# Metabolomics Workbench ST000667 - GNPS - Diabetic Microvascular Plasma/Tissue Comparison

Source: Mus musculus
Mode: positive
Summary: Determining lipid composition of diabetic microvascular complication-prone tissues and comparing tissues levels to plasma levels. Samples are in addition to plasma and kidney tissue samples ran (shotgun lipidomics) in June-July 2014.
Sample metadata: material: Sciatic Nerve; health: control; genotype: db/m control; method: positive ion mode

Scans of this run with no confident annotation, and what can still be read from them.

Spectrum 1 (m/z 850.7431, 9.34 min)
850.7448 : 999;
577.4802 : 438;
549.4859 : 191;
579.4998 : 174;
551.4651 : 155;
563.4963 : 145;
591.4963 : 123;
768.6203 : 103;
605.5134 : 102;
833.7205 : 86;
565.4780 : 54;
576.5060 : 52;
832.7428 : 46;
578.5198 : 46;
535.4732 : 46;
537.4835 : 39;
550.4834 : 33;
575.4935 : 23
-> Neutral losses: NH3 to 833.7205. Peaks explained: 605.5134 C38H69O5+, 591.4963 C37H67O5+, 579.4998 C36H67O5+, 577.4802 C36H65O5+, 551.4651 C34H63O5+, 549.4859 C35H65O4+. Best ion formula, uncertain: C52H100NO7+.

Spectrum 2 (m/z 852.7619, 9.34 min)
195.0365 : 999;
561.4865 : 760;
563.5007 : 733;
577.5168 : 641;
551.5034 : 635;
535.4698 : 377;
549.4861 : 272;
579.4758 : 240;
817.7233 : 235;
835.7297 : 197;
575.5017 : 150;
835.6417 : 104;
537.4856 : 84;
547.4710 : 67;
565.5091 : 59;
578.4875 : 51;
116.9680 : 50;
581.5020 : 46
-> Best ion formula, uncertain: C52H102NO7+.

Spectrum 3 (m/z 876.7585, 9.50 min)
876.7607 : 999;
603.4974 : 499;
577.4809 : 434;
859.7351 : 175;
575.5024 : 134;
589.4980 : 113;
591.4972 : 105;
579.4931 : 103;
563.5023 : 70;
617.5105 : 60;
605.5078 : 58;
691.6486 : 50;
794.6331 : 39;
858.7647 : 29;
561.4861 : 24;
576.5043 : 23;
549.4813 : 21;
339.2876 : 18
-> Neutral losses: NH3 to 859.7351. Main product ions: 859.7351 C54H99O7+, 603.4974 C38H67O5+, 577.4809 C36H65O5+. C54H102NO7+; most likely C54H98O7 as [M+NH4]+. No structure assigned. Likely class: Glycerolipids.

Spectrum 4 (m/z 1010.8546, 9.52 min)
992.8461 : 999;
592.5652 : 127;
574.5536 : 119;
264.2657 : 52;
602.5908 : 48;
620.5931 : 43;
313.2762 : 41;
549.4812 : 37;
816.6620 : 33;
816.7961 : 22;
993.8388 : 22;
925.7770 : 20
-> Neutral losses: H2O to 992.8461. Fragments: 992.8461 C60H114NO9+, 592.5652 C38H74NO3+, 574.5536 C38H72NO2+. Tentatively CCCCCCCCCCCC=CC(O)C(COC1OC(CO)C(O)C(O)C1OC(=O)CCCCCCCCCCCCCCC)NC(=O)C(O)CCCCCCCCCCCCCCCCCCCC or a related isomer (C60H115NO10, [M+H]+). Likely class: Sphingolipids.
Ranked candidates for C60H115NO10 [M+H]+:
- CCCCCCCCCCCCCC=CC(O)C(COC1OC(CO)C(O)C(O)C1OC(=O)CCCCCCCCCCCCCCC)NC(=O)C(O)CCCCCCCCCCCCCCCCCC 0.27
- CCCCCCCCCCCC=CC(O)C(COC1OC(CO)C(O)C(O)C1OC(=O)CCCCCCCCCCCCCCC)NC(=O)C(O)CCCCCCCCCCCCCCCCCCCC 0.03
- other 0.70

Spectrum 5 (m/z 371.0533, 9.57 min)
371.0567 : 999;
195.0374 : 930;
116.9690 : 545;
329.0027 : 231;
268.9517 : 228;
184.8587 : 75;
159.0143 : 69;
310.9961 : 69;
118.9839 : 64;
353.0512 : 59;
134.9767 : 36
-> Likely metal adduct ion.

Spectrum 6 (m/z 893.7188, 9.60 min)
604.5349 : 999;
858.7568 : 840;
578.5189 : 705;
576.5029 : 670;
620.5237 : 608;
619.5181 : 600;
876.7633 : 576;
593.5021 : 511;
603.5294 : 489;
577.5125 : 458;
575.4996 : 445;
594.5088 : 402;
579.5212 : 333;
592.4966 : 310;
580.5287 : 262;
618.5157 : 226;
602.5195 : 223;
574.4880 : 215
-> Ion formula C55H98NaO7+; adduct and structure open. Another ion of the same compound would help confirm this.

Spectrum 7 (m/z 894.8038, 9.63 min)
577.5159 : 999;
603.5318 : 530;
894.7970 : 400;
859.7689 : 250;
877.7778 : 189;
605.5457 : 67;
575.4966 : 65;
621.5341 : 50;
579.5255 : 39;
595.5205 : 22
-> Neutral losses: NH3 to 877.7778, H2O + NH3 to 859.7689. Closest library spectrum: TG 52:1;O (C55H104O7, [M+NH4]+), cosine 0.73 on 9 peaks; too weak to name it.

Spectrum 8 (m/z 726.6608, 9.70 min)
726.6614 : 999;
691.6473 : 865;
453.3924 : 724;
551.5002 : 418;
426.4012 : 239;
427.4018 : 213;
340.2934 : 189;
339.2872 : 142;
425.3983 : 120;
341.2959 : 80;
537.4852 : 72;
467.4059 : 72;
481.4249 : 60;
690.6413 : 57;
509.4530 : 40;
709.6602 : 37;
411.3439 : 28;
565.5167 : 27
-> Best ion formula, uncertain: C44H88NO6+. This scan alone may not settle the call.

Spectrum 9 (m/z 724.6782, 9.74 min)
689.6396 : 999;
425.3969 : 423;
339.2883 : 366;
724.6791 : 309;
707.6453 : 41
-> Assigned ions: 425.3969 C27H53O3+, 339.2883 C21H39O3+. Ion formula C45H90NO5+; adduct and structure open.

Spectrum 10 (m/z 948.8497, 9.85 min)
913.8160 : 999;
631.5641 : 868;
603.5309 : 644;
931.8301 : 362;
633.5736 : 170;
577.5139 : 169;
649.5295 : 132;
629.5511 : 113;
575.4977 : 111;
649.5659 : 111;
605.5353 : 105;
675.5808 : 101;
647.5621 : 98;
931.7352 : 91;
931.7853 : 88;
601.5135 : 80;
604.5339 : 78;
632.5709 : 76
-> Neutral losses: NH3 to 931.8301, H2O + NH3 to 913.8160. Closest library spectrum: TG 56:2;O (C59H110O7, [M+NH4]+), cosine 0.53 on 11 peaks; too weak to name it. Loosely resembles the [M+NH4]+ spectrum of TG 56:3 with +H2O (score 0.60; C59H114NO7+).

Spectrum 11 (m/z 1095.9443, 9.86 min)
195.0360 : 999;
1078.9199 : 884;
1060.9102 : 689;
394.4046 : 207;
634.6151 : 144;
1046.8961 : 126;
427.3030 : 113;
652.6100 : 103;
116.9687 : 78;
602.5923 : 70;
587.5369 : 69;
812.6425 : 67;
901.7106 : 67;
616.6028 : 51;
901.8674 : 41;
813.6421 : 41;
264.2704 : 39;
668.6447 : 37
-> Neutral losses: NH3 to 1078.9199, H2O + NH3 to 1060.9102. Peaks explained: 1078.9199 C65H124NO10+, 1060.9102 C65H122NO9+, 394.4046 C26H52NO+. Best ion formula, uncertain: C65H127N2O10+.
Ranked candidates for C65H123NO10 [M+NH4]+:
- CCCCCCCCCCCCCCCC=CC(O)C(COC1OC(CO)C(O)C(O)C1O)NC(=O)CCCCCCCCCC=CCCCCCCCCCCCCCOC(=O)CCCCCCCCCCCCC 0.05
- CCCCCCCCCCCCCC=CC(O)C(COC1OC(CO)C(O)C(O)C1O)NC(=O)CCCCCCCCCCC=CCCCCCCCCCCCCCCOC(=O)CCCCCCCCCCCCC 0.04
- CCCCCCCCCCC=CC(O)C(COC1OC(CO)C(O)C(O)C1O)NC(=O)CCCCCCCCCCCCCC=CCCCCCCCCCCCCCCOC(=O)CCCCCCCCCCCCC 0.03
- other 0.88

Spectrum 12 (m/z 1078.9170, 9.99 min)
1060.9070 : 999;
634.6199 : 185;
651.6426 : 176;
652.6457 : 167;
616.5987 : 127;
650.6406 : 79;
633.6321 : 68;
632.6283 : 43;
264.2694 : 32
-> Neutral losses: H2O to 1060.9070. Assigned ions: 1060.9070 C65H122NO9+, 651.6426 C46H83O+, 650.6406 C42H84NO3+, 616.5987 C41H78NO2+. C65H124NO10+; most likely C65H123NO10 as [M+H]+. No structure assigned. Likely class: Sphingolipids.
Ranked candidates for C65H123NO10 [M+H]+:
- CCCCCCC=CCCCCCCCCCC(=O)OC1C(OCC(NC(=O)C(O)CCCCCCCCCCCCCCCCCCCCCC)C(O)C=CCCCCCCCCCCCC)OC(CO)C(O)C1O 0.23
- CCCCCCCCC=CCCCCCCCC(=O)OC1C(OCC(NC(=O)C(O)CCCCCCCCCCCCCCCCCCCCC)C(O)C=CCCCCCCCCCCCCC)OC(CO)C(O)C1O (in silico) 0.03
- other 0.74

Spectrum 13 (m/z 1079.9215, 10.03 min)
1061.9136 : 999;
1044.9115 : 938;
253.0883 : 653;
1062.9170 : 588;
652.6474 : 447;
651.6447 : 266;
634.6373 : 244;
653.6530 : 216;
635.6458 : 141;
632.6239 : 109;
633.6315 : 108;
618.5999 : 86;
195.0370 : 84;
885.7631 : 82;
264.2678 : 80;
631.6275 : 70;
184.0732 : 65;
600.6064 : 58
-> Neutral losses: H2O to 1061.9136. Tentatively CCCCCCCCC=CCCCCCCCCCCCCC(O)C(=O)NC(COC1OC(CO)C(O)C(O)C1OC(=O)CCCCCCCCCCCCCCCCC)C(O)C=CCCCCCCCCCCCC or a related isomer (C65H123NO10, [M+H]+). Likely class: Sphingolipids. What was isolated is the M+1 isotope of that ion.

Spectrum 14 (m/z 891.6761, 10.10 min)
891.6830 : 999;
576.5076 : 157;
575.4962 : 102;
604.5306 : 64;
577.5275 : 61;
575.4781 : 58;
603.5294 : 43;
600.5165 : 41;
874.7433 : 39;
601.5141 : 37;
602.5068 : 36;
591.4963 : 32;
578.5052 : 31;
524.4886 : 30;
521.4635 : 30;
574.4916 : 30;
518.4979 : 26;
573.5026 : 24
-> Best ion formula, uncertain: C55H96KO6+.

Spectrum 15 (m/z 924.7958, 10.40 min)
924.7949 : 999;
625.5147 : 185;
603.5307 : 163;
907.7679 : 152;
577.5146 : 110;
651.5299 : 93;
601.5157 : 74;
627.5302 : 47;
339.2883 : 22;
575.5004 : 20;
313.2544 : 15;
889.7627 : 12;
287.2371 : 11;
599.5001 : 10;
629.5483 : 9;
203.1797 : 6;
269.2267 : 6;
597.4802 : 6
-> Assigned ions: 603.5307 C39H71O4+, 601.5157 C39H69O4+. Ion formula C59H106NO6+; adduct and structure open.

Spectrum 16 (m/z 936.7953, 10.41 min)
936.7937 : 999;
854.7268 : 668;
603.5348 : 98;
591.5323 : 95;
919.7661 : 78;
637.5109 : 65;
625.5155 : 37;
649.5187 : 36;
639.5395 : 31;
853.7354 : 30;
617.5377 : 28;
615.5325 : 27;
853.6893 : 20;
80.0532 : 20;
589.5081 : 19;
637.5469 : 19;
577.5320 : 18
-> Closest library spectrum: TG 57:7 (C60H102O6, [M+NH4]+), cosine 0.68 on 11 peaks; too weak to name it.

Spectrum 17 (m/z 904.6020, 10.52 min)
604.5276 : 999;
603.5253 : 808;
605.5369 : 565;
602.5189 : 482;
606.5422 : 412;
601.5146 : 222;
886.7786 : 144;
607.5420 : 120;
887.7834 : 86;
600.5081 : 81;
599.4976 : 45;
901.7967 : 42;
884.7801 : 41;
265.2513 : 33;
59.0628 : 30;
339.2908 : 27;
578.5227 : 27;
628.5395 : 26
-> Best ion formula, uncertain: C51H87NO10P+. This spectrum alone may not be enough to confirm it.

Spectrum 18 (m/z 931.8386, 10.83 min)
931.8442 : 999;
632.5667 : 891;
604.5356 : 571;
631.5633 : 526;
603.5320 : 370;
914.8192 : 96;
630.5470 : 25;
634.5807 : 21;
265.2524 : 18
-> Neutral losses: NH3 to 914.8192. Best ion formula, uncertain: C58H111N2O6+. Another ion of the same compound would help confirm this.

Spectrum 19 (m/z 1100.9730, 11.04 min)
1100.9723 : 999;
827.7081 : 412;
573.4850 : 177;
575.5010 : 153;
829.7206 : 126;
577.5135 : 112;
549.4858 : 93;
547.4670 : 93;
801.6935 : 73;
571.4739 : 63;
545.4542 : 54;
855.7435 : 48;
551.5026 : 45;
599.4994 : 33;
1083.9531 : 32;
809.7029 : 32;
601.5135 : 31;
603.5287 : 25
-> Peaks explained: 1083.9531 C69H127O8+, 855.7435 C55H99O6+, 827.7081 C53H95O6+, 801.6935 C51H93O6+. Best ion formula, uncertain: C69H130NO8+.

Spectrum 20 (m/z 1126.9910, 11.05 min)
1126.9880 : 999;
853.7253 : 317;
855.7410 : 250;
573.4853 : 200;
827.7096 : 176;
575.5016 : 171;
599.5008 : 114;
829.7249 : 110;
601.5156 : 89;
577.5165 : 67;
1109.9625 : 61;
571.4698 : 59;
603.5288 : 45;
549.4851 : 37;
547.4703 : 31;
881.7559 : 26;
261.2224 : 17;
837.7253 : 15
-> Fragment formulas: 1109.9625 C71H129O8+, 881.7559 C57H101O6+, 855.7410 C55H99O6+, 853.7253 C55H97O6+, 829.7249 C53H97O6+, 827.7096 C53H95O6+. Best ion formula, uncertain: C71H132NO8+. Likely class: Glycerolipids.

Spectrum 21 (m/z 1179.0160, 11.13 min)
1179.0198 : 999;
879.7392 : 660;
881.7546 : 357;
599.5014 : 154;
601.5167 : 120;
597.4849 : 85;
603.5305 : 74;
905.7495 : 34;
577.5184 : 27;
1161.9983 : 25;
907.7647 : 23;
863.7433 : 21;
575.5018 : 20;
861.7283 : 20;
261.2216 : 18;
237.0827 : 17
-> Fragments: 881.7546 C57H101O6+, 879.7392 C57H99O6+. Best ion formula, uncertain: C75H136NO8+.
Ranked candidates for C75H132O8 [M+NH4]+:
- CCC=CCC=CCC=CCCCCCCCC(=O)OC(COC(=O)CCCCCCCC=CCC=CCCCCC)COC(=O)CCCCCC(CCCCCCCCCCC)OC(=O)CCCCCCCC=CCCCCCCCC (in silico) 0.11
- other 0.89

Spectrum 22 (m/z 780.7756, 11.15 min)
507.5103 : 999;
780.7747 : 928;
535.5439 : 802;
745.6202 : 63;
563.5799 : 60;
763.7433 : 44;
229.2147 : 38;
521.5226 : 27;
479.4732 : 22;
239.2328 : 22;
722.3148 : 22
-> Main product ions: 563.5799 C38H75O2+, 535.5439 C36H71O2+, 507.5103 C34H67O2+. Best ion formula, uncertain: C50H102NO4+.

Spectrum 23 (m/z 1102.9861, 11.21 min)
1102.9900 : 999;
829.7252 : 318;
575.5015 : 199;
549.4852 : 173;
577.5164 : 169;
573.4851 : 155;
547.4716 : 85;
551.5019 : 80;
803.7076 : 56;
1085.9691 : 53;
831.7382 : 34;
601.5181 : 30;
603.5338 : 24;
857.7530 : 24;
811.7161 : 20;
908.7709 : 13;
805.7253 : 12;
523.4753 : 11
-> Neutral losses: NH3 to 1085.9691. Best ion formula, uncertain: C69H132NO8+.

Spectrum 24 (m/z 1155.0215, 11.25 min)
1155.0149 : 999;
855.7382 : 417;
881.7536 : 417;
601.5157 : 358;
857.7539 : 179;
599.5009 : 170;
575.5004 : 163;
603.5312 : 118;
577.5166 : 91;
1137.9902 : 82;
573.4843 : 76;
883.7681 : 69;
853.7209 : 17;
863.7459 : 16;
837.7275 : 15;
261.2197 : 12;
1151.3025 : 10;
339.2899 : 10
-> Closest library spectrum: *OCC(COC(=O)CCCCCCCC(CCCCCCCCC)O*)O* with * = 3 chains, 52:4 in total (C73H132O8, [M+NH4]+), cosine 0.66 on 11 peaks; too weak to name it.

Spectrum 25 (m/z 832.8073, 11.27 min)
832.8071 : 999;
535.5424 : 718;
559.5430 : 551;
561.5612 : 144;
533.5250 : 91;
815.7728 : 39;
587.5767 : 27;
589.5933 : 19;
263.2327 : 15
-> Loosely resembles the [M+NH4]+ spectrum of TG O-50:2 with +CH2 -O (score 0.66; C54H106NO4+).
